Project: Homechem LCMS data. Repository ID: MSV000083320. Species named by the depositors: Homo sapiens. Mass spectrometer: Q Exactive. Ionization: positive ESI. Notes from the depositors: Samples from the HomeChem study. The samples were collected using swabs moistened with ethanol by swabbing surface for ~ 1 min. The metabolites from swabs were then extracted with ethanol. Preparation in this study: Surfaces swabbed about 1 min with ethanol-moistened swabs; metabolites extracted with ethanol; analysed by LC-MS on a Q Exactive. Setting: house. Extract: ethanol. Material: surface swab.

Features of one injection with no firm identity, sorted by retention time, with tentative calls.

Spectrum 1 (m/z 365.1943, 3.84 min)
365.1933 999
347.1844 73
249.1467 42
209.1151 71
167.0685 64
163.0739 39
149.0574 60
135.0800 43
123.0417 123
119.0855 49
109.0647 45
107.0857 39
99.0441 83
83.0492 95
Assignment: Best ion formula, uncertain: C18H30NaO6+. Estimated probability 0.57.
Fragment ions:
83.0492: C5H7O+
99.0441: C5H7O2+
107.0857: C8H11+
109.0647: C7H9O+
119.0855: C9H11+
123.0417: C5H8NaO2+
135.0800: C9H11O+
149.0574: C7H10NaO2+
163.0739: C8H12NaO2+
167.0685: C7H12NaO3+ (loss of C11H18O3)
209.1151: C10H18NaO3+ (loss of C8H12O3)
249.1467: C13H22NaO3+ (loss of C5H8O3)
347.1844: C18H28NaO5+ (loss of H2O)
365.1933: precursor

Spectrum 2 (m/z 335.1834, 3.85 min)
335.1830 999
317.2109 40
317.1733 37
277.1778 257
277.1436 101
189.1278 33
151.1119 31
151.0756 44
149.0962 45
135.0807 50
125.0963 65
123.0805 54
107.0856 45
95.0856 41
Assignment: C17H28NaO5+; most likely C17H28O5 as [M+Na]+. No structure assigned. A better scan would help confirm this. Estimated probability 0.71.
Fragment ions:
95.0856: C7H11+
107.0856: C8H11+
123.0805: C8H11O+
125.0963: C8H13O+
135.0807: C9H11O+
149.0962: C10H13O+ (loss of C7H15NaO4)
151.0756: C9H11O2+ (loss of C8H17NaO3)
151.1119: C10H15O+ (loss of C7H13NaO4)
189.1278: C13H17O+ (loss of C4H11NaO4)
277.1778: C15H26NaO3+ (loss of C2H2O2)
317.1733: C17H26NaO4+ (loss of H2O)
335.1830: precursor

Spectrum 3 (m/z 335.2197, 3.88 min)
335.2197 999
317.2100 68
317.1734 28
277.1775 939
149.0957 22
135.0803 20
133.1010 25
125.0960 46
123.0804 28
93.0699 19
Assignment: Best ion formula, uncertain: C18H32NaO4+. This spectrum alone may not be enough to confirm it. Estimated probability 0.68.
Fragment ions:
125.0960: C8H13O+
277.1775: C15H26NaO3+ (loss of C3H6O)
317.2100: C18H30NaO3+ (loss of H2O)
335.2197: precursor

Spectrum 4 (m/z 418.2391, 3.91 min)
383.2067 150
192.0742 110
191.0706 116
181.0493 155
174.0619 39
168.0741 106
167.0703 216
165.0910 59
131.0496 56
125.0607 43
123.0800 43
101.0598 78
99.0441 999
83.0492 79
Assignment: Fragments with one fitting formula: 101.0598 C5H9O2+, 99.0441 C5H7O2+, 83.0492 C5H7O+.

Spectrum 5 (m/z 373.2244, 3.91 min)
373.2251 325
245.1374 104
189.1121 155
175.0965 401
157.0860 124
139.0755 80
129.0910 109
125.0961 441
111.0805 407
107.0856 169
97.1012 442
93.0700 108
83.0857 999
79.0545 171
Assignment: Best ion formula, uncertain: C19H33O7+. Estimated probability 0.88.
Fragment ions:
79.0545: C6H7+
83.0857: C6H11+
93.0700: C7H9+
97.1012: C7H13+
107.0856: C8H11+
111.0805: C7H11O+
125.0961: C8H13O+
129.0910: C7H13O2+
139.0755: C8H11O2+
157.0860: C8H13O3+
175.0965: C8H15O4+ (loss of C11H18O3)
189.1121: C9H17O4+ (loss of C10H16O3)
245.1374: C12H21O5+ (loss of C7H12O2)
373.2251: precursor

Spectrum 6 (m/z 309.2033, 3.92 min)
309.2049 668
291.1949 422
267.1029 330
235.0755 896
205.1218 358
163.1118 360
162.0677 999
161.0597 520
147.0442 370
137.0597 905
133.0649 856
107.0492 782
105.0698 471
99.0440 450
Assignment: Best ion formula, uncertain: C18H29O4+. Estimated probability 0.79.
Fragment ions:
99.0440: C5H7O2+
105.0698: C8H9+
107.0492: C7H7O+
133.0649: C9H9O+ (loss of C9H20O3)
137.0597: C8H9O2+ (loss of C10H20O2)
147.0442: C9H7O2+ (loss of C9H22O2)
161.0597: C10H9O2+ (loss of C8H20O2)
162.0677: C10H10O2+•
163.1118: C11H15O+ (loss of C7H14O3)
205.1218: C13H17O2+ (loss of C5H12O2)
291.1949: C18H27O3+ (loss of H2O)
309.2049: precursor

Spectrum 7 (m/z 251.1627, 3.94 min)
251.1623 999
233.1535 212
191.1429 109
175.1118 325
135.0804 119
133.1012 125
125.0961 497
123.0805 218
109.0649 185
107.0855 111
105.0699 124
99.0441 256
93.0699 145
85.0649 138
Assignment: Fragments with one fitting formula: 135.0804 C9H11O+, 133.1012 C10H13+, 125.0961 C8H13O+, 123.0805 C8H11O+, 109.0649 C7H9O+, 107.0855 C8H11+, 105.0699 C8H9+, 99.0441 C5H7O2+, 93.0699 C7H9+, 85.0649 C5H9O+.

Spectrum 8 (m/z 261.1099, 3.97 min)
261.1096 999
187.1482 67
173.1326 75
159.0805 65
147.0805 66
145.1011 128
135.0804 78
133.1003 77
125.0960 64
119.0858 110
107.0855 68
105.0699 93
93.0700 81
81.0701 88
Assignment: Best ion formula, uncertain: C13H18NaO4+. A better scan would help confirm this. Estimated probability 0.73.
Fragment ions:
81.0701: C6H9+ (loss of C7H9NaO4)
93.0700: C7H9+ (loss of C6H9NaO4)
105.0699: C8H9+ (loss of C5H9NaO4)
107.0855: C8H11+ (loss of C5H7NaO4)
119.0858: C9H11+ (loss of C4H7NaO4)
125.0960: C8H13O+ (loss of C5H5NaO3)
133.1003: C10H13+ (loss of C3H5NaO4)
135.0804: C9H11O+ (loss of C4H7NaO3)
145.1011: C11H13+ (loss of C2H5NaO4)
147.0805: C10H11O+ (loss of C3H7NaO3)
159.0805: C11H11O+ (loss of C2H7NaO3)
261.1096: precursor

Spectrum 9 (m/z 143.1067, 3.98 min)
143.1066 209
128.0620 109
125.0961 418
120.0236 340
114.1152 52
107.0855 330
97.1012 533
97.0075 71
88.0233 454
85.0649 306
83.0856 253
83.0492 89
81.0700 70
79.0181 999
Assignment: C8H15O2+; most likely C8H14O2 as [M+H]+. No structure assigned.

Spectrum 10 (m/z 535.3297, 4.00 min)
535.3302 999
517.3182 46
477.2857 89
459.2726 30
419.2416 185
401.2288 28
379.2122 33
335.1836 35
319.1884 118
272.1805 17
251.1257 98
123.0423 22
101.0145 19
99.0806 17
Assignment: Neutral losses: H2O to 517.3182. Fragments with one fitting formula: 99.0806 C6H11O+.

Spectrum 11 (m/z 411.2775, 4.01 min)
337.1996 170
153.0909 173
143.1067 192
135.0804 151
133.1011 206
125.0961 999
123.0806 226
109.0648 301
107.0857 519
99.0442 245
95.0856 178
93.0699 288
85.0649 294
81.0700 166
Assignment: Tentative formulas, best first: C22H40N2O3P+ 0.18; C20H43O6S+ 0.11. Fragments with one fitting formula: 143.1067 C8H15O2+, 135.0804 C9H11O+, 133.1011 C10H13+, 125.0961 C8H13O+, 123.0806 C8H11O+, 109.0648 C7H9O+, 107.0857 C8H11+, 99.0442 C5H7O2+, 95.0856 C7H11+, 93.0699 C7H9+, 85.0649 C5H9O+, 81.0700 C6H9+.

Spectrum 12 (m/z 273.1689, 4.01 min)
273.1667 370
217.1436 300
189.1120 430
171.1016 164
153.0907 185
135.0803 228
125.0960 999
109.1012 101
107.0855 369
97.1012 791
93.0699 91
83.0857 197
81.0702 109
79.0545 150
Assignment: C14H25O5+; most likely C14H24O5 as [M+H]+. No structure assigned. Estimated probability 0.83.
Fragment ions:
79.0545: C6H7+ (loss of C8H18O5)
81.0702: C6H9+ (loss of C8H16O5)
83.0857: C6H11+ (loss of C8H14O5)
93.0699: C7H9+ (loss of C7H16O5)
97.1012: C7H13+ (loss of C7H12O5)
107.0855: C8H11+ (loss of C6H14O5)
109.1012: C8H13+ (loss of C6H12O5)
125.0960: C8H13O+ (loss of C6H12O4)
135.0803: C9H11O+ (loss of C5H14O4)
153.0907: C9H13O2+ (loss of C5H12O3)
171.1016: C9H15O3+ (loss of C5H10O2)
189.1120: C9H17O4+ (loss of C5H8O)
217.1436: C11H21O4+ (loss of C3H4O)
273.1667: precursor

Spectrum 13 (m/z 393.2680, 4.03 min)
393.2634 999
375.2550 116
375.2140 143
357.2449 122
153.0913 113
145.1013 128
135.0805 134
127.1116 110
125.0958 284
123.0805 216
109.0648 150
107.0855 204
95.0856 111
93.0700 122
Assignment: Tentative formulas, best first: C20H41O5S+ 0.71. The first would be C20H40O5S as [M+H]+. Assuming C20H41O5S+: assigned ions: 375.2550 C20H39O4S+, 357.2449 C20H37O3S+, 153.0913 C9H13O2+, 145.1013 C11H13+, 135.0805 C9H11O+, 127.1116 C8H15O+, 125.0958 C8H13O+, 123.0805 C8H11O+, 109.0648 C7H9O+, 107.0855 C8H11+, 95.0856 C7H11+, 93.0700 C7H9+.

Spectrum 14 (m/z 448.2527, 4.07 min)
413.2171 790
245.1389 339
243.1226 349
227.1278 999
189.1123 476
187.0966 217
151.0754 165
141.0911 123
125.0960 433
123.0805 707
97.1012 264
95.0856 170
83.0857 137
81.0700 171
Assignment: Best ion formula, uncertain: C21H38NO9+.
Fragment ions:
81.0700: C6H9+
83.0857: C6H11+
95.0856: C7H11+
97.1012: C7H13+
123.0805: C8H11O+
125.0960: C8H13O+
141.0911: C8H13O2+
151.0754: C9H11O2+
187.0966: C9H15O4+
189.1123: C9H17O4+
227.1278: C12H19O4+
243.1226: C12H19O5+
245.1389: C12H21O5+
413.2171: C21H33O8+ (loss of H2O + NH3)

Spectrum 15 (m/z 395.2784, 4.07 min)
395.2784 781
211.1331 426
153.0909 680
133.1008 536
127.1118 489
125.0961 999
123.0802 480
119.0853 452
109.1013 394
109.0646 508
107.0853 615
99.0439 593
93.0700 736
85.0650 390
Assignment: Best ion formula, uncertain: C23H39O5+. A better scan would help confirm this. Estimated probability 0.79.
Fragment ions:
85.0650: C5H9O+
93.0700: C7H9+
99.0439: C5H7O2+
107.0853: C8H11+
109.0646: C7H9O+
109.1013: C8H13+
119.0853: C9H11+
123.0802: C8H11O+
125.0961: C8H13O+
127.1118: C8H15O+
133.1008: C10H13+
153.0909: C9H13O2+
211.1331: C12H19O3+ (loss of C11H20O2)
395.2784: precursor

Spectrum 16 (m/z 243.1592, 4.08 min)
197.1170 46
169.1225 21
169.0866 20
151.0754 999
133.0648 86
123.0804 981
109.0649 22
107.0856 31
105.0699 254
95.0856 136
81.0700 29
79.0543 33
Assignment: C13H23O4+; most likely C13H22O4 as [M+H]+. No structure assigned. Estimated probability 0.92.
Fragment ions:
95.0856: C7H11+ (loss of C6H12O4)
105.0699: C8H9+ (loss of C5H14O4)
123.0804: C8H11O+ (loss of C5H12O3)
133.0648: C9H9O+ (loss of C4H14O3)
197.1170: C11H17O3+ (loss of C2H6O)

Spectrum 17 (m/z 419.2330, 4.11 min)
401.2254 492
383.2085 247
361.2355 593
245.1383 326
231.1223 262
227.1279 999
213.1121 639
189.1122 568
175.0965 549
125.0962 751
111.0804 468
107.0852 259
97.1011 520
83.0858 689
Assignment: Fragments with one fitting formula: 125.0962 C8H13O+, 111.0804 C7H11O+, 107.0852 C8H11+, 97.1011 C7H13+, 83.0858 C6H11+.

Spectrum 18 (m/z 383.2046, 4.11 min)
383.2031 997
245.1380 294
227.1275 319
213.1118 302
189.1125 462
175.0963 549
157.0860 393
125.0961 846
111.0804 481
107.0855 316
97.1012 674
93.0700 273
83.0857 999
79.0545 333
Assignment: Best ion formula, uncertain: C18H32NaO7+. This spectrum alone may not be enough to confirm it. Estimated probability 0.52.
Fragment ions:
79.0545: C6H7+
83.0857: C6H11+
93.0700: C7H9+
97.1012: C7H13+
107.0855: C8H11+
111.0804: C7H11O+
125.0961: C8H13O+
157.0860: C8H13O3+
175.0963: C8H15O4+
189.1125: C9H17O4+ (loss of C9H15NaO3)
213.1118: C11H17O4+ (loss of C7H15NaO3)
227.1275: C12H19O4+ (loss of C6H13NaO3)
245.1380: C12H21O5+ (loss of C6H11NaO2)
383.2031: precursor
Candidates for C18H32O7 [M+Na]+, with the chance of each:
Tributyl citrate, CCCCOC(=O)CC(O)(CC(=O)OCCCC)C(=O)OCCCC: 0.26
tris(2-methylpropyl) 2-hydroxypropane-1,2,3-tricarboxylate, CC(C)COC(=O)CC(O)(CC(=O)OCC(C)C)C(=O)OCC(C)C: 0.04
dibutyl 2-(1-butylperoxyethenyl)-2-hydroxybutanedioate, C=C(OOCCCC)C(O)(CC(=O)OCCCC)C(=O)OCCCC: 0.04
other: 0.66

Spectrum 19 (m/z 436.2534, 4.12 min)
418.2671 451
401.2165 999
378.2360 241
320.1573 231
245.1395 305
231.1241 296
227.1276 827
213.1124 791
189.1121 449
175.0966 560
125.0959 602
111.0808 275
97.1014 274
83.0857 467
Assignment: Best ion formula, uncertain: C20H38NO9+.
Fragment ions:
83.0857: C6H11+
97.1014: C7H13+
111.0808: C7H11O+
125.0959: C8H13O+
175.0966: C8H15O4+
189.1121: C9H17O4+
213.1124: C11H17O4+
227.1276: C12H19O4+
401.2165: C20H33O8+ (loss of H2O + NH3)

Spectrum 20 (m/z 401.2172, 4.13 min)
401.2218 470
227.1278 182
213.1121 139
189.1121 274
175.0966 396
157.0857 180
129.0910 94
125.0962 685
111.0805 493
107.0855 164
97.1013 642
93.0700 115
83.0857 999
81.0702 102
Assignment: Best ion formula, uncertain: C20H33O8+. Estimated probability 0.70.
Fragment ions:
81.0702: C6H9+
83.0857: C6H11+
93.0700: C7H9+
97.1013: C7H13+
107.0855: C8H11+
111.0805: C7H11O+
125.0962: C8H13O+
129.0910: C7H13O2+
157.0857: C8H13O3+
175.0966: C8H15O4+
189.1121: C9H17O4+
213.1121: C11H17O4+ (loss of C9H16O4)
227.1278: C12H19O4+ (loss of C8H14O4)
401.2218: precursor

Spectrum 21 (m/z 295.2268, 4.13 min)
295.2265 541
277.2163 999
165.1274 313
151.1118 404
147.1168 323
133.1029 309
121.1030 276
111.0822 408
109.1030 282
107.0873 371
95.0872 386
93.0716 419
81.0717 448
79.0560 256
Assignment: The ion is C18H31O3+. A better scan would help confirm this. Much of the strong signal is not assigned to this ion.

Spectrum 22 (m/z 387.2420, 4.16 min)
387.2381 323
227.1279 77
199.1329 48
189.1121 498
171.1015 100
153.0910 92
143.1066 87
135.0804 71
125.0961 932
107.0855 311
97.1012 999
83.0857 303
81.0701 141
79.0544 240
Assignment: Fragments with one fitting formula: 171.1015 C9H15O3+, 143.1066 C8H15O2+, 135.0804 C9H11O+, 125.0961 C8H13O+, 107.0855 C8H11+, 97.1012 C7H13+, 83.0857 C6H11+, 81.0701 C6H9+, 79.0544 C6H7+.

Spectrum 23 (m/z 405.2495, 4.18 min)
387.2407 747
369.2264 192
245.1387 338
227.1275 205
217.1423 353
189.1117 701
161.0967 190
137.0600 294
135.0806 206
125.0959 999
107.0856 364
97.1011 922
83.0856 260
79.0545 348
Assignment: Best ion formula, uncertain: C20H37O8+.
Fragment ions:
79.0545: C6H7+
83.0856: C6H11+
97.1011: C7H13+
107.0856: C8H11+
125.0959: C8H13O+
135.0806: C9H11O+
137.0600: C8H9O2+
161.0967: C11H13O+
189.1117: C9H17O4+
227.1275: C12H19O4+ (loss of C8H18O4)
245.1387: C12H21O5+ (loss of C8H16O3)
369.2264: C20H33O6+ (loss of 2 H2O)

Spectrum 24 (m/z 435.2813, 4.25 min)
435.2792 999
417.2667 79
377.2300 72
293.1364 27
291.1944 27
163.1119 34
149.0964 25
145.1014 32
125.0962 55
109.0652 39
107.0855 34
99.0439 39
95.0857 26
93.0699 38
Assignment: Fragments with one fitting formula: 163.1119 C11H15O+, 149.0964 C10H13O+, 145.1014 C11H13+, 125.0962 C8H13O+, 109.0652 C7H9O+, 107.0855 C8H11+, 99.0439 C5H7O2+, 95.0857 C7H11+, 93.0699 C7H9+.

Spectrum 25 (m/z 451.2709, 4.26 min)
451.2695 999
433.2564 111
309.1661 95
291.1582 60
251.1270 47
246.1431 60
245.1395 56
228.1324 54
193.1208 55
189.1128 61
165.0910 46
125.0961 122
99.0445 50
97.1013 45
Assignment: Fragments with one fitting formula: 125.0961 C8H13O+, 99.0445 C5H7O2+, 97.1013 C7H13+.

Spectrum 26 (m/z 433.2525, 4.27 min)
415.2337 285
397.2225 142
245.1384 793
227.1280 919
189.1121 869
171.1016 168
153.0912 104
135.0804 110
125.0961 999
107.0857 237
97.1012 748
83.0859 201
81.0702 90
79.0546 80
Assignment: Probably not a sample metabolite as such: magnesium adduct ion, MgC18H39N3O5S+. Estimated probability 0.54.

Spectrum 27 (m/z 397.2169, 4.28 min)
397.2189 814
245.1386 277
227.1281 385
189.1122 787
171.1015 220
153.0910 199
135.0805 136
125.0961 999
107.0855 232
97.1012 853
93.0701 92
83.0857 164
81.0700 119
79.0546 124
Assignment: Tentative formulas, best first: C18H38O5PS+ 0.83. The first would be C18H37O5PS as [M+H]+. Assuming C18H38O5PS+: assigned ions: 153.0910 C9H13O2+, 135.0805 C9H11O+, 125.0961 C8H13O+, 107.0855 C8H11+, 97.1012 C7H13+, 93.0701 C7H9+, 83.0857 C6H11+, 81.0700 C6H9+, 79.0546 C6H7+.

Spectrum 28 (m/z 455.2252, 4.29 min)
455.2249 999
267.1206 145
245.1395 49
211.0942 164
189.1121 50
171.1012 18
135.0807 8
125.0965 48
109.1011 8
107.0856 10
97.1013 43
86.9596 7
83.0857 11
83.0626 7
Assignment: Best ion formula, uncertain: C21H36NaO9+.
Fragment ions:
83.0857: C6H11+
97.1013: C7H13+
107.0856: C8H11+
109.1011: C8H13+
125.0965: C8H13O+
135.0807: C9H11O+
171.1012: C9H15O3+
189.1121: C9H17O4+
211.0942: C9H16NaO4+
267.1206: C12H20NaO5+ (loss of C9H16O4)
455.2249: precursor

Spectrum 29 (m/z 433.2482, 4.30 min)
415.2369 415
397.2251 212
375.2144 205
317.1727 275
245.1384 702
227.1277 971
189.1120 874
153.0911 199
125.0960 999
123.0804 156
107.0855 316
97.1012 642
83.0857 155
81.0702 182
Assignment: Probably not a sample metabolite as such: magnesium adduct ion, MgC18H39N3O5S+. Estimated probability 0.54.
